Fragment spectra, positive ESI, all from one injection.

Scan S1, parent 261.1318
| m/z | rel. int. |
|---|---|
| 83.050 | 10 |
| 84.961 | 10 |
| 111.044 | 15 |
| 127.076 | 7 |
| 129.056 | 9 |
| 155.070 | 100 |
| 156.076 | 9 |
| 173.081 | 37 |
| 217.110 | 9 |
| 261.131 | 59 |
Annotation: Likely magnesium adduct ion: MgC12H19N3O2+. (p = 0.65). Observed at 323 s.

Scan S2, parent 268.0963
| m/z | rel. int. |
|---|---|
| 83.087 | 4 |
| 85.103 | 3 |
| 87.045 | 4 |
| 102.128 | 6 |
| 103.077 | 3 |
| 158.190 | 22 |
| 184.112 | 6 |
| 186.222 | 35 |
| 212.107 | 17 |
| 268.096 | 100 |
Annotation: Composition C16H14NO3+; not identified further. A better scan would help confirm this. Observed at 318 s.

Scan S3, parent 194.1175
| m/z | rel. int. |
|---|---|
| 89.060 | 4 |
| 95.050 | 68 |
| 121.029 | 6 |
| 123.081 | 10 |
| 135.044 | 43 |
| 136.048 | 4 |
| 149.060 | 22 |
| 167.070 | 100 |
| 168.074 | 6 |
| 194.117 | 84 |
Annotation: Composition C11H16NO2+; not identified further. (p = 0.92). Observed at 319 s.
Peak assignments: 194.117 precursor; 149.060 C9H9O2+ loss of C2H7N; 135.044 C8H7O2+ loss of C3H9N; 123.081 C8H11O+ loss of C3H5NO; 121.029 C7H5O2+ loss of C4H11N; 95.050 C6H7O+ loss of C5H9NO

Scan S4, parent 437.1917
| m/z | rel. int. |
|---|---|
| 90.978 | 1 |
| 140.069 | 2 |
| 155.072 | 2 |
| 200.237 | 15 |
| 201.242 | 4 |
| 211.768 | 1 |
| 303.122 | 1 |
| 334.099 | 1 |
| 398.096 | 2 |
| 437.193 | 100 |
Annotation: Ion formula probably C24H30NaO6+. A better scan would help confirm this. Observed at 321 s.

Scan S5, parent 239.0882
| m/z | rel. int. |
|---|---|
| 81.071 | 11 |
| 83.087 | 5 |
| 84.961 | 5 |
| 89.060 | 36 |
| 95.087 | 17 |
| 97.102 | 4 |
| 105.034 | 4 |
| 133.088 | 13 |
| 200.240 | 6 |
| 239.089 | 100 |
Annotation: Tentatively Lactone G (AA-DEG), O=C1CCCCC(=O)OCCOCCO1 (C10H16O5, [M+Na]+). Another ion of the same compound would help confirm this. (p = 0.58). Observed at 353 s.
Peak assignments: 239.089 precursor; 133.088 C6H13O3+; 105.034 C7H5O+; 97.102 C7H13+; 95.087 C7H11+; 89.060 C4H9O2+; 83.087 C6H11+; 81.071 C6H9+

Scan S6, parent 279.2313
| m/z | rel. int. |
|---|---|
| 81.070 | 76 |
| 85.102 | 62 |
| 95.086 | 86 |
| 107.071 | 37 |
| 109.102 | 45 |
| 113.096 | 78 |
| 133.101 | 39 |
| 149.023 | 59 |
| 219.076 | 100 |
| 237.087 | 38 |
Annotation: Composition C18H31O2+; not identified further. A better scan would help confirm this. (p = 0.90). Observed at 341 s.
Peak assignments: 133.101 C10H13+; 113.096 C7H13O+; 109.102 C8H13+; 95.086 C7H11+; 85.102 C6H13+; 81.070 C6H9+

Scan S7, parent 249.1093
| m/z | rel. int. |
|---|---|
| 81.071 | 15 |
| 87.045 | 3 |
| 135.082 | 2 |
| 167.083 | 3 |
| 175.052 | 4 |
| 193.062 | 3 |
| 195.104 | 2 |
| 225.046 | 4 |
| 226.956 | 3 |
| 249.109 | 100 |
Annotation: Ion formula probably C12H18NaO4+. A better scan would help confirm this. (p = 0.73). Observed at 326 s.
Ranked candidates for C12H18O4 [M+Na]+: CCCCOC(=O)C1=CC(=O)CC(C)(C)O1 18%; other 82%
Peak assignments: 249.109 precursor; 195.104 C11H15O3+ loss of CH3NaO; 135.082 C9H11O+; 87.045 C4H7O2+; 81.071 C6H9+

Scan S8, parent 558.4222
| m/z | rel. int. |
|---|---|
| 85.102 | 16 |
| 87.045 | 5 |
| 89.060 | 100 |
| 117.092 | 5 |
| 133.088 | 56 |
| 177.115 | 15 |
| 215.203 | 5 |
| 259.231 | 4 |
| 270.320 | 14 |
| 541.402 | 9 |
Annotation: Tentatively CCCCCCCCCOCCOCCOCCOCCOCCOCCOCCOCCOCCO (C27H56O10, [M+NH4]+). (p = 0.69). Observed at 342 s.
Ranked candidates for C27H56O10 [M+NH4]+: CCCCCCCCCOCCOCCOCCOCCOCCOCCOCCOCCOCCO 69%; other 31%
Peak assignments: 541.402 C27H57O10+ loss of NH3; 215.203 C13H27O2+; 133.088 C6H13O3+; 117.092 C6H13O2+; 89.060 C4H9O2+; 87.045 C4H7O2+; 85.102 C6H13+

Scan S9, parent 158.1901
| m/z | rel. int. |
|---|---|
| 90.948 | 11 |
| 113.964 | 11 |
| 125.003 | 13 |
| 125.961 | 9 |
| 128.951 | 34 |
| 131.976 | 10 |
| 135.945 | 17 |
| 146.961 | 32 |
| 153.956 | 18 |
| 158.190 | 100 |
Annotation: Ion formula probably C10H24N+. The call may need more than this one scan. Some main peaks are unassigned, so the spectrum may be mixed. Observed at 351 s.

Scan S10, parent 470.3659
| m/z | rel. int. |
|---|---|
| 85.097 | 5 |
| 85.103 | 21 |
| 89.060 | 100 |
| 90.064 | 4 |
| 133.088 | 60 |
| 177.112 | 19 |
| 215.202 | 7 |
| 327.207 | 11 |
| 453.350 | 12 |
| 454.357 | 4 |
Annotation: Tentatively CCCCCCCCCOCCOCCOCCOCCOCCOCCOCCO (C23H48O8, [M+NH4]+). Likely class: Organooxygen compounds. (p = 0.61). Observed at 342 s.
Ranked candidates for C23H48O8 [M+NH4]+: CCCCCCCCCOCCOCCOCCOCCOCCOCCOCCO 61%; other 39%
Peak assignments: 215.202 C13H27O2+; 177.112 C8H17O4+; 133.088 C6H13O3+; 89.060 C4H9O2+; 85.103 C6H13+

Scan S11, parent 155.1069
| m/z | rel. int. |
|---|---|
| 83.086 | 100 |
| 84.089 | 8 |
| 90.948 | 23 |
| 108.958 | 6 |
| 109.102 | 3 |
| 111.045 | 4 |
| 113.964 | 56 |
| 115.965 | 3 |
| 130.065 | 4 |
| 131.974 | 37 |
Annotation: Composition C9H15O2+; not identified further. Some main peaks are unassigned, so the spectrum may be mixed. Observed at 319 s.

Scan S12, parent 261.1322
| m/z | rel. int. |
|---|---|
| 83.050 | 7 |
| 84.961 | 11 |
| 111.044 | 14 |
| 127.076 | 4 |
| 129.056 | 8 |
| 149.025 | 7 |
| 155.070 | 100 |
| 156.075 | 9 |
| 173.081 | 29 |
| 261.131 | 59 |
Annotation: Likely magnesium adduct ion: MgC12H19N3O2+. (p = 0.65). Observed at 352 s.

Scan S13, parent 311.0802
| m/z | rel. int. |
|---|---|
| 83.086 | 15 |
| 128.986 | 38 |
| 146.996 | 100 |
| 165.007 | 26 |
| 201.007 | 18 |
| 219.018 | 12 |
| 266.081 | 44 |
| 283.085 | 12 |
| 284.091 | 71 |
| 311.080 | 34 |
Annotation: Likely metal adduct ion. (p = 0.62). Observed at 316 s.

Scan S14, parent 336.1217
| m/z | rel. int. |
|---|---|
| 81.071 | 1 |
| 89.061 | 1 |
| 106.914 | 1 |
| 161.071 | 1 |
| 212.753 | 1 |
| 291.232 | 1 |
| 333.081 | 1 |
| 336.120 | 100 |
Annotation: Ion formula probably C18H19NNaO4+. A better scan would help confirm this. Observed at 352 s.

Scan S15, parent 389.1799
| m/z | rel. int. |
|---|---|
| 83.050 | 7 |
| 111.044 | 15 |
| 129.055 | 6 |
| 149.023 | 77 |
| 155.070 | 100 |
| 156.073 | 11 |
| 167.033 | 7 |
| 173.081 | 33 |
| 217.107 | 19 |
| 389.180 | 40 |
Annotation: Tentatively 1,4,7,14,17-pentaoxacyclotricosane-8,13,18,23-tetrone, O=C1CCCCC(=O)OCCOC(=O)CCCCC(=O)OCCOCCO1 (C18H28O9, [M+H]+). (p = 0.65). Observed at 324 s.
Ranked candidates for C18H28O9 [M+H]+: 1,4,7,14,17-pentaoxacyclotricosane-8,13,18,23-tetrone, O=C1CCCCC(=O)OCCOC(=O)CCCCC(=O)OCCOCCO1 65%; other 35%
Peak assignments: 389.180 precursor; 217.107 C10H17O5+; 173.081 C8H13O4+; 167.033 C8H7O4+; 155.070 C8H11O3+; 149.023 C8H5O3+; 129.055 C6H9O3+; 111.044 C6H7O2+; 83.050 C5H7O+

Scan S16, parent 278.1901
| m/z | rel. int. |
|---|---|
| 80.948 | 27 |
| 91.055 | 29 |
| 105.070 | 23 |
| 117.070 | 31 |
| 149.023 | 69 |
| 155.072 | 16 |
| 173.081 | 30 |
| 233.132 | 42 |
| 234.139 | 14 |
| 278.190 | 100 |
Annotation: Composition C20H24N+; not identified further. (p = 1.00). Observed at 331 s.
Peak assignments: 278.190 precursor; 233.132 C18H17+ loss of C2H7N; 117.070 C9H9+; 105.070 C8H9+; 91.055 C7H7+

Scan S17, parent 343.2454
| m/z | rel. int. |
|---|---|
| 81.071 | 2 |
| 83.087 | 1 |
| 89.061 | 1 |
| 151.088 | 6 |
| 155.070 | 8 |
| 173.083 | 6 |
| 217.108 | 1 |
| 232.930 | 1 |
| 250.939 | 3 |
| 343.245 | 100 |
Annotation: Composition C17H36NaO5+; not identified further. Another ion of the same compound would help confirm this. Observed at 342 s.

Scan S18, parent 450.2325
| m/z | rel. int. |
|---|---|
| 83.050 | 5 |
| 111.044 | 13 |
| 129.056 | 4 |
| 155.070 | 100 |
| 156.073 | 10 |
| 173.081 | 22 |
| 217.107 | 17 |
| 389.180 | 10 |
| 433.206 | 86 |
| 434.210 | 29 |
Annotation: Likely 1,4,7,14,17,20-hexaoxacyclohexacosane-8,13,21,26-tetrone, O=C1CCCCC(=O)OCCOCCOC(=O)CCCCC(=O)OCCOCCO1 (C20H32O10, [M+NH4]+). (p = 0.74). Observed at 351 s.
Ranked candidates for C20H32O10 [M+NH4]+: 1,4,7,14,17,20-hexaoxacyclohexacosane-8,13,21,26-tetrone, O=C1CCCCC(=O)OCCOCCOC(=O)CCCCC(=O)OCCOCCO1 74%; other 26%
Peak assignments: 433.206 C20H33O10+ loss of NH3; 389.180 C18H29O9+ loss of C2H7NO; 217.107 C10H17O5+; 173.081 C8H13O4+; 155.070 C8H11O3+; 129.056 C6H9O3+; 111.044 C6H7O2+; 83.050 C5H7O+

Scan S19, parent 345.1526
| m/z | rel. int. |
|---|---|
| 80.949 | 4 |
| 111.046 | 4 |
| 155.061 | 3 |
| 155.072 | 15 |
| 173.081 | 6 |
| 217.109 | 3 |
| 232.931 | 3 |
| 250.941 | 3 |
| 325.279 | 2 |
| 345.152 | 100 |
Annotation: Tentatively bis[2-(2-hydroxyethoxy)ethyl] hexanedioate, O=C(CCCCC(=O)OCCOCCO)OCCOCCO (C14H26O8, [M+Na]+). Another ion of the same compound would help confirm this. (p = 0.68). Observed at 329 s.
Peak assignments: 345.152 precursor; 217.109 C10H17O5+; 173.081 C8H13O4+; 155.072 C8H11O3+; 111.046 C6H7O2+

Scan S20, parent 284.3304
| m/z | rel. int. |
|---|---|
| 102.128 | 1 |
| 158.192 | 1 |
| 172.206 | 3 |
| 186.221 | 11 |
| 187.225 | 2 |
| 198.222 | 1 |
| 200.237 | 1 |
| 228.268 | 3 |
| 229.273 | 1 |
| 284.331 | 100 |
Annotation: Ion formula probably C19H42N+. (p = 0.73). Observed at 334 s.
Peak assignments: 284.331 precursor; 228.268 C15H34N+ loss of C4H8; 200.237 C13H30N+ loss of C6H12; 198.222 C13H28N+ loss of C6H14; 186.221 C12H28N+ loss of C7H14; 172.206 C11H26N+; 158.192 C10H24N+; 102.128 C6H16N+

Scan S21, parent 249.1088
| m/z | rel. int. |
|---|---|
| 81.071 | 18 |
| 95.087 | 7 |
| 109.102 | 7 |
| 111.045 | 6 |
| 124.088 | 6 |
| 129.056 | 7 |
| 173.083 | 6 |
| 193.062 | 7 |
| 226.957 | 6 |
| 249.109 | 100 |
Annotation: Ion formula probably C12H18NaO4+. A better scan would help confirm this. (p = 0.75). Observed at 354 s.
Peak assignments: 249.109 precursor; 173.083 C8H13O4+ loss of C4H5Na; 129.056 C6H9O3+; 111.045 C6H7O2+; 109.102 C8H13+; 95.087 C7H11+; 81.071 C6H9+

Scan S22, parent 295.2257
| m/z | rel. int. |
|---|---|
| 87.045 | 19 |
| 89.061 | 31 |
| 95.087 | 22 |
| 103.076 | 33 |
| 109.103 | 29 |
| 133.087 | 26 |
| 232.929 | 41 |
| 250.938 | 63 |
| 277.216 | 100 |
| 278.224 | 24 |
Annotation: Ion formula probably C18H31O3+. (p = 0.86). Observed at 352 s.
Peak assignments: 277.216 C18H29O2+ loss of H2O; 109.103 C8H13+; 103.076 C5H11O2+; 95.087 C7H11+; 87.045 C4H7O2+

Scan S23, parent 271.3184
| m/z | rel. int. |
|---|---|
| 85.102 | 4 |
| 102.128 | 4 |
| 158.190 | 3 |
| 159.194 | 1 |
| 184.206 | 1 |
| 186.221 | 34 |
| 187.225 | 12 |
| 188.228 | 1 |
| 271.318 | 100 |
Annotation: Composition C18H40N+; not identified further. The selected precursor is its M+1 isotope peak. (p = 0.94). Observed at 323 s.

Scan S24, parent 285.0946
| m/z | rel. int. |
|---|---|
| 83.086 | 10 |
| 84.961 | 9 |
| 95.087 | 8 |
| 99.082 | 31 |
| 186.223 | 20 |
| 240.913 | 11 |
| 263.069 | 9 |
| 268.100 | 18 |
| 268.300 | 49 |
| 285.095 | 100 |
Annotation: Ion formula probably C11H18NaO7+. Another ion of the same compound would help confirm this. Observed at 316 s.

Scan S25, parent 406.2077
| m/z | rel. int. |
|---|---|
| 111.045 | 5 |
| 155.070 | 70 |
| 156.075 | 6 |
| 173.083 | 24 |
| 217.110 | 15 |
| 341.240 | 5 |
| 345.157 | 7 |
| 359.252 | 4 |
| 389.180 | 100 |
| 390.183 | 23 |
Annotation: [M+NH4]+ of C18H28O9; a weak lead is 1,4,7,14,17-pentaoxacyclotricosane-8,13,18,23-tetrone, O=C1CCCCC(=O)OCCOC(=O)CCCCC(=O)OCCOCCO1 or something close to it. (p = 0.53). Observed at 331 s.
Ranked candidates for C18H28O9 [M+NH4]+: 1,4,7,14,17-pentaoxacyclotricosane-8,13,18,23-tetrone, O=C1CCCCC(=O)OCCOC(=O)CCCCC(=O)OCCOCCO1 38%; other 62%
Peak assignments: 389.180 C18H29O9+ loss of NH3; 345.157 C16H25O8+ loss of C2H7NO; 173.083 C8H13O4+; 155.070 C8H11O3+; 111.045 C6H7O2+

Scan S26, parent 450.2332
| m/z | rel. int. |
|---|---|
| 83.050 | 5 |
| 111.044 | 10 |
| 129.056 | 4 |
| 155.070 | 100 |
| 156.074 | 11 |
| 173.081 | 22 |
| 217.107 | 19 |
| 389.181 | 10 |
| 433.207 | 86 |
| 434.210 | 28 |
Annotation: Likely 1,4,7,14,17,20-hexaoxacyclohexacosane-8,13,21,26-tetrone, O=C1CCCCC(=O)OCCOCCOC(=O)CCCCC(=O)OCCOCCO1 (C20H32O10, [M+NH4]+). (p = 0.74). Observed at 328 s.
Ranked candidates for C20H32O10 [M+NH4]+: 1,4,7,14,17,20-hexaoxacyclohexacosane-8,13,21,26-tetrone, O=C1CCCCC(=O)OCCOCCOC(=O)CCCCC(=O)OCCOCCO1 74%; other 26%
Peak assignments: 433.207 C20H33O10+ loss of NH3; 389.181 C18H29O9+ loss of C2H7NO; 217.107 C10H17O5+; 173.081 C8H13O4+; 155.070 C8H11O3+; 111.044 C6H7O2+; 83.050 C5H7O+

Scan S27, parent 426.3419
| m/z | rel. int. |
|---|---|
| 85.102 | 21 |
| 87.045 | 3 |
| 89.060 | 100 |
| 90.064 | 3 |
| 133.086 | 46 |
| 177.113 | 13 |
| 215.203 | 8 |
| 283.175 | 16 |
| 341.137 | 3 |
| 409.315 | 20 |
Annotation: Tentatively CCCCCCCCCOCCOCCOCCOCCOCCOCCO (C21H44O7, [M+NH4]+). (p = 0.65). Observed at 341 s.
Ranked candidates for C21H44O7 [M+NH4]+: CCCCCCCCCOCCOCCOCCOCCOCCOCCO 65%; other 35%
Peak assignments: 409.315 C21H45O7+ loss of NH3; 283.175 C12H27O7+; 215.203 C13H27O2+; 177.113 C8H17O4+; 133.086 C6H13O3+; 89.060 C4H9O2+; 85.102 C6H13+

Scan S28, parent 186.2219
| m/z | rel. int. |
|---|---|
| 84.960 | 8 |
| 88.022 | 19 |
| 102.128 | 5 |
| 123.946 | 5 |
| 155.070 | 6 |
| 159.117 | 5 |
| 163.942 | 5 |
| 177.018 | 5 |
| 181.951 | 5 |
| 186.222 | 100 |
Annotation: Composition C12H28N+; not identified further. May be an in-source fragment. Observed at 327 s.

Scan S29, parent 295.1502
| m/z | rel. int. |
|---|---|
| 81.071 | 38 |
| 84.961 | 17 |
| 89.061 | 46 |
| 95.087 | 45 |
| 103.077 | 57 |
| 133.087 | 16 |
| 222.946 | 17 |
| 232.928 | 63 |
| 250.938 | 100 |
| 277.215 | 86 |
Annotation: Likely formula C14H24O5 ([M+Na]+, ion C14H24NaO5+). Another ion of the same compound would help confirm this. (p = 0.77). Observed at 360 s.
Peak assignments: 133.087 C6H13O3+; 103.077 C5H11O2+; 95.087 C7H11+; 89.061 C4H9O2+; 81.071 C6H9+

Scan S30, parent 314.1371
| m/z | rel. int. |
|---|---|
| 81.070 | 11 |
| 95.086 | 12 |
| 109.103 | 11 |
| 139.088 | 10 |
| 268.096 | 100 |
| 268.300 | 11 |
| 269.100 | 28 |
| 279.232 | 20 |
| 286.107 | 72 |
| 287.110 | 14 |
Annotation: Likely Coumarin 314, CCOC(=O)c1cc2cc3c4c(c2oc1=O)CCCN4CCC3 (C18H19NO4, [M+H]+). (p = 0.86). Observed at 343 s.
Ranked candidates for C18H19NO4 [M+H]+: Coumarin 314, CCOC(=O)c1cc2cc3c4c(c2oc1=O)CCCN4CCC3 86%; other 14%
Peak assignments: 286.107 C16H16NO4+ loss of C2H4; 268.096 C16H14NO3+ loss of C2H6O; 109.103 C8H13+; 95.086 C7H11+; 81.070 C6H9+

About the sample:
Instrument: Q Exactive
Preparation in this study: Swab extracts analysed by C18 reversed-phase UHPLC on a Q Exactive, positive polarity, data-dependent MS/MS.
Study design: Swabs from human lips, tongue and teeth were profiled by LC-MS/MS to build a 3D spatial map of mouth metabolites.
Run details: run type: standard; method: C18 RP-UHPLC, Q Exactive, positive mode
Dataset: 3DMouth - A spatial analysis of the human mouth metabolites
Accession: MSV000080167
